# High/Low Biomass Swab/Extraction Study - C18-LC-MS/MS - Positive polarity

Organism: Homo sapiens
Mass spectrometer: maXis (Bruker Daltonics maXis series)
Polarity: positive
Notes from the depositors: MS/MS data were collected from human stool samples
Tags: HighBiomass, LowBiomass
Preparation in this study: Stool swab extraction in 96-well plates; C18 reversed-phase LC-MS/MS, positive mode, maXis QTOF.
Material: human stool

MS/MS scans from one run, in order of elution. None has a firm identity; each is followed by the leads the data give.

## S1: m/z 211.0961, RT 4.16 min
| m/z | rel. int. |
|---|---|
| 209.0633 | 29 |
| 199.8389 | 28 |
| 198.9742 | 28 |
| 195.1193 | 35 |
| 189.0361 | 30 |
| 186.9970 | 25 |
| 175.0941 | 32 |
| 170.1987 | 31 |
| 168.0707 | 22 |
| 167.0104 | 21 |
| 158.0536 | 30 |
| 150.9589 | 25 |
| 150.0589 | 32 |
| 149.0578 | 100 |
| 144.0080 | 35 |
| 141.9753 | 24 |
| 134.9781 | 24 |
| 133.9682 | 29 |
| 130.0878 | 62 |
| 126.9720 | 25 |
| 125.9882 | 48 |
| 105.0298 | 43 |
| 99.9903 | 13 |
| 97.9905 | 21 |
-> Best ion formula, uncertain: C11H15O4+. A better scan would help confirm this. Much of the strong signal is not assigned to this ion.

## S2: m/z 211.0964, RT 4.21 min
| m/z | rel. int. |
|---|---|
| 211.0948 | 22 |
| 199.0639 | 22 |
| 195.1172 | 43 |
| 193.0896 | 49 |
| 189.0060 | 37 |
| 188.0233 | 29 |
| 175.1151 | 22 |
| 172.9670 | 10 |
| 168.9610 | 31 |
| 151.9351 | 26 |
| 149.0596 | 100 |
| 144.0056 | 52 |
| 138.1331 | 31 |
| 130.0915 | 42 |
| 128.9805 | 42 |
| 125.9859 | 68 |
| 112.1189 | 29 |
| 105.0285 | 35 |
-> Best ion formula, uncertain: C11H15O4+. A better scan would help confirm this. Much of the strong signal is not assigned to this ion.

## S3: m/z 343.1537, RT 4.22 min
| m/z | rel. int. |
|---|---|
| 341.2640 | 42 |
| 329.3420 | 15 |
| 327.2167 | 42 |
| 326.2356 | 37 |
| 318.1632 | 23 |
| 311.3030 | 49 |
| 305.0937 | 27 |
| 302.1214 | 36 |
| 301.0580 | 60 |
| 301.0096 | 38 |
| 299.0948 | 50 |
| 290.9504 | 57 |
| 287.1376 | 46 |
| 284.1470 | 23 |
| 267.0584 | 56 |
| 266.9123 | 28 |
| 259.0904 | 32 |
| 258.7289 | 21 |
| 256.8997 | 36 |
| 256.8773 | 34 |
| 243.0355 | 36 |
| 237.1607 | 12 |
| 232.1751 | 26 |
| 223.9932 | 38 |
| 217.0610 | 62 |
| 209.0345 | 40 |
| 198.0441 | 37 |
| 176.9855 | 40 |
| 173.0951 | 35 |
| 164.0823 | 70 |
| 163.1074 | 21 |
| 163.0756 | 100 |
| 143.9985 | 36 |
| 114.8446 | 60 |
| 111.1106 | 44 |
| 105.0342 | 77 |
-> Best ion formula, uncertain: C20H23O5+. Much of the strong signal is not assigned to this ion.

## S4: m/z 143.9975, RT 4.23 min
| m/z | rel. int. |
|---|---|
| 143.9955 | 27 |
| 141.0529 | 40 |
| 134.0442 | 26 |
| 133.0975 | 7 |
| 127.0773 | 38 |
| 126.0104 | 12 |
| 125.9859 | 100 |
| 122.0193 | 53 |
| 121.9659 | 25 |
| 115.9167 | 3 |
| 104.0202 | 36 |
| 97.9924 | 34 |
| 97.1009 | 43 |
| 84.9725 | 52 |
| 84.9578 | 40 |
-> Likely inorganic or metal-containing ion. A better scan would help confirm this. Estimated probability 0.51.

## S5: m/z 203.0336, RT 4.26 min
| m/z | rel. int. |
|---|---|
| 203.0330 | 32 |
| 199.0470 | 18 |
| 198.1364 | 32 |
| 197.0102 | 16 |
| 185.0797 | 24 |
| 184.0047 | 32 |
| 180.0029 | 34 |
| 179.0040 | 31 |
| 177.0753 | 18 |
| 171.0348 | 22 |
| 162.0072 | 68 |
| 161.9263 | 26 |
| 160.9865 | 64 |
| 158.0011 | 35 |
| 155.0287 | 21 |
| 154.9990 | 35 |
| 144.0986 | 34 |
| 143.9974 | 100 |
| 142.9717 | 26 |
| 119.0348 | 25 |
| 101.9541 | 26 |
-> Precursor loses C3H6 to 160.9865, CH4S to 155.0287.

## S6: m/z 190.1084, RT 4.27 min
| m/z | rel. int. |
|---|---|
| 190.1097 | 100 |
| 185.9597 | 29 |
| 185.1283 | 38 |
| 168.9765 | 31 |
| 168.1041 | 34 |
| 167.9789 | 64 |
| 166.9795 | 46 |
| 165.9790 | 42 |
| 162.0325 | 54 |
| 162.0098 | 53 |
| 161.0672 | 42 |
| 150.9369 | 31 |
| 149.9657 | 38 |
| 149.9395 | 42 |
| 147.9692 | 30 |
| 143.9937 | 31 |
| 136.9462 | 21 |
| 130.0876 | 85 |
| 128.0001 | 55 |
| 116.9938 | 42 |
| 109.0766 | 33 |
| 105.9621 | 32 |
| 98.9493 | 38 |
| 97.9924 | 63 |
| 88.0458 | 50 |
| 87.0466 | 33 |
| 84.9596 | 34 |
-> Precursor loses C2H4O2 to 130.0876. Small ions: 130.0876 C6H12NO2+, 109.0766 C6H9N2+.

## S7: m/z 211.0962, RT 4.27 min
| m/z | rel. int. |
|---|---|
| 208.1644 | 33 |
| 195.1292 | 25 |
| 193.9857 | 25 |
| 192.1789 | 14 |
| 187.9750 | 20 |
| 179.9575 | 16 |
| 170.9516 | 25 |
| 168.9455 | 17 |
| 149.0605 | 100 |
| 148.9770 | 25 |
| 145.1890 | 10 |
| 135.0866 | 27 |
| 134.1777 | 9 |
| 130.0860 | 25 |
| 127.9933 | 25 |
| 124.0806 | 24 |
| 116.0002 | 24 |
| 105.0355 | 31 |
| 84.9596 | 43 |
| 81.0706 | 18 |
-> Best ion formula, uncertain: C11H15O4+. A better scan would help confirm this. Much of the strong signal is not assigned to this ion.

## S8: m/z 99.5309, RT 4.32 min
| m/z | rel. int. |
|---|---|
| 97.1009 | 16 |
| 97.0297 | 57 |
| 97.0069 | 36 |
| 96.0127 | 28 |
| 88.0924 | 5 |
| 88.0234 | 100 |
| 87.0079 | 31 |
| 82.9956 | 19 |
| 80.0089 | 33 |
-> No annotation.

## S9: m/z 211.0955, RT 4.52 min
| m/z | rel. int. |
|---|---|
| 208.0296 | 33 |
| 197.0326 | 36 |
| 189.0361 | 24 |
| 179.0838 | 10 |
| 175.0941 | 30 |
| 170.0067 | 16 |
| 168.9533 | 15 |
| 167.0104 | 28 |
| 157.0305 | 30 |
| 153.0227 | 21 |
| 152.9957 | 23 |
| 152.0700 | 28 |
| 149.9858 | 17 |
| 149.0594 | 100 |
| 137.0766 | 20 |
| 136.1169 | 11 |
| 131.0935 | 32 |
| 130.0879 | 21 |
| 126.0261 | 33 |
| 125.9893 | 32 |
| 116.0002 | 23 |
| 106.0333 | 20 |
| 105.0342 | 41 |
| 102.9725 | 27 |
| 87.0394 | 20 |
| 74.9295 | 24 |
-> Best ion formula, uncertain: C11H15O4+. A better scan would help confirm this. Much of the strong signal is not assigned to this ion.

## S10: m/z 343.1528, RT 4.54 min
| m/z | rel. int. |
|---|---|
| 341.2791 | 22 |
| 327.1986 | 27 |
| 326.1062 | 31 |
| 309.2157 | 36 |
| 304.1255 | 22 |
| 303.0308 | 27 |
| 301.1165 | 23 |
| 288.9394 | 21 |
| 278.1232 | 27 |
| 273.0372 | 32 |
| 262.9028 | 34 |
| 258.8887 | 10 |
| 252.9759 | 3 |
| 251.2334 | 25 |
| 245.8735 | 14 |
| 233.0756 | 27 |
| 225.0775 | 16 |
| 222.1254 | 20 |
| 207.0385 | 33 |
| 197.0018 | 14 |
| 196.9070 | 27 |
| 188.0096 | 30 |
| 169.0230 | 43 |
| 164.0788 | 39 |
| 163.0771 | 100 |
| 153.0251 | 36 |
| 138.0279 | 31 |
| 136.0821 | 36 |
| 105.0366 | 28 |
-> The ion is C20H23O5+. A better scan would help confirm this. Much of the strong signal is not assigned to this ion.

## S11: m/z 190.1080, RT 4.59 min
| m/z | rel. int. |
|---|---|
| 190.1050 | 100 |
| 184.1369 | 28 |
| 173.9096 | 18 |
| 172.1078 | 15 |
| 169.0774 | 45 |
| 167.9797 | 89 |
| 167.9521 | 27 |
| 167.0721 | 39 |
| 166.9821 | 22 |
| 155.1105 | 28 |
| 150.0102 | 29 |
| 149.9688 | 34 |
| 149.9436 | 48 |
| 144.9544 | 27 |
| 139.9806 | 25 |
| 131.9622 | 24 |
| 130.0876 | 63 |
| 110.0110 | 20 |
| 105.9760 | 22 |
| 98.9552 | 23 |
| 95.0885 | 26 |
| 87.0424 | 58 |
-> Precursor loses C2H4O2 to 130.0876. Small ions: 130.0876 C6H12NO2+.

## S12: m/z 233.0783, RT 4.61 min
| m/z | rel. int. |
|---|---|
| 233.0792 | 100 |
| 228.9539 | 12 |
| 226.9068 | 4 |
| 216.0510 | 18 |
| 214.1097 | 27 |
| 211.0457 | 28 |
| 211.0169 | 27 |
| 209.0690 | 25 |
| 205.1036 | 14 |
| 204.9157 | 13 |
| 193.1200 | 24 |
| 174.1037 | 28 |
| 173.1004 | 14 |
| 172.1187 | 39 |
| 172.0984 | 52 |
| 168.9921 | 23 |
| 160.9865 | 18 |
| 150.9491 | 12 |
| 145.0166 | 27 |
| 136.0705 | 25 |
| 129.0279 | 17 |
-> The ion is C11H14NaO4+. This ion alone may not settle the call. Much of the strong signal is not assigned to this ion.

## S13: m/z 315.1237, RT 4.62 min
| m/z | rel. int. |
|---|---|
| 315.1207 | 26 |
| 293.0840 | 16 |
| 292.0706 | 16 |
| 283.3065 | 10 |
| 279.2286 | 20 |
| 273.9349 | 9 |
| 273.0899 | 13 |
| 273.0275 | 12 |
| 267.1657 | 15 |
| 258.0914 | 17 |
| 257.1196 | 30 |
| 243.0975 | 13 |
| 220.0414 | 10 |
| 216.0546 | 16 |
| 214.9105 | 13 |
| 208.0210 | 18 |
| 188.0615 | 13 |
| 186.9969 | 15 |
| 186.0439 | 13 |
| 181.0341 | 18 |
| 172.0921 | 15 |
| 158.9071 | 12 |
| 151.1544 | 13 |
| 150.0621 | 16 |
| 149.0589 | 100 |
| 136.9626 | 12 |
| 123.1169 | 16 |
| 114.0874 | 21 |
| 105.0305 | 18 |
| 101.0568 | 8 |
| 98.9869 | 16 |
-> [M+H]+ of C18H18O5; a weak lead is Diethylene glycol dibenzoate, O=C(OCCOCCOC(=O)c1ccccc1)c1ccccc1 or something close to it. Much of the strong signal is not assigned to this ion.

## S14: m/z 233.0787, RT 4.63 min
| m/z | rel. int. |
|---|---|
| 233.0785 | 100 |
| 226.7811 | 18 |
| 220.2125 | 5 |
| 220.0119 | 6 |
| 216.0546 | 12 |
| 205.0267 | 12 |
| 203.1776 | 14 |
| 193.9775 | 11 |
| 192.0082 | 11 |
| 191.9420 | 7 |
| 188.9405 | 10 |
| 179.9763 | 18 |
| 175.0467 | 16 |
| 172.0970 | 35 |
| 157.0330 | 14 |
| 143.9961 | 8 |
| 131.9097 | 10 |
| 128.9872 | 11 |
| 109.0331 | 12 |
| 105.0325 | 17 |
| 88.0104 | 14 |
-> The ion is C11H14NaO4+. This ion alone may not settle the call. Much of the strong signal is not assigned to this ion.

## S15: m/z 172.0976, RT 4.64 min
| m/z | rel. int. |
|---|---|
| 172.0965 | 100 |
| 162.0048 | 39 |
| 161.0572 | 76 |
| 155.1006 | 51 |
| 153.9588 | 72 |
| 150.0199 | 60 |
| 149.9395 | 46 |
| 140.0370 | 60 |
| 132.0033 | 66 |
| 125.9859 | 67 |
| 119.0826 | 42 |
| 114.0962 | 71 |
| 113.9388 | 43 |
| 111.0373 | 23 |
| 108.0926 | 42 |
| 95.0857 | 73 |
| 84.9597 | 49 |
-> Best ion formula, uncertain: C8H14NO3+. A better scan would help confirm this. Much of the strong signal is not assigned to this ion.
